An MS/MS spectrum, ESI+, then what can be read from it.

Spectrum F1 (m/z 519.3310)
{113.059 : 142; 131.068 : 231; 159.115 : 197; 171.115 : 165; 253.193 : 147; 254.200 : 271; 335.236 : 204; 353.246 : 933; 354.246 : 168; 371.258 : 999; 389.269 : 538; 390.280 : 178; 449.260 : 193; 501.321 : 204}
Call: Best ion formula, uncertain: C30H47O7+. Class: Steroids and steroid derivatives. Estimated probability 0.81. Retention time: 365 s.
Peak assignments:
m/z 501.321 C30H45O6+
m/z 389.269 C24H37O4+
m/z 371.258 C24H35O3+
m/z 353.246 C24H33O2+
m/z 253.193 C19H25+
m/z 171.115 C13H15+
m/z 159.115 C12H15+
m/z 113.059 C6H9O2+

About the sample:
Sample origin: Mus musculus
Mass spectrometer: maXis
Preparation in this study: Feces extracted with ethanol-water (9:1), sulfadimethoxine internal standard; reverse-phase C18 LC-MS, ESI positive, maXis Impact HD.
Run details: material: feces; method: reverse phase C18, ESI positive, maXis Impact HD; time: 5 months; strain: C57Bl/6; extract: ethanol-water (9:1); treatment: high-fat diet; health: FVB, NASH driven HCC; antibiotics: none
Title: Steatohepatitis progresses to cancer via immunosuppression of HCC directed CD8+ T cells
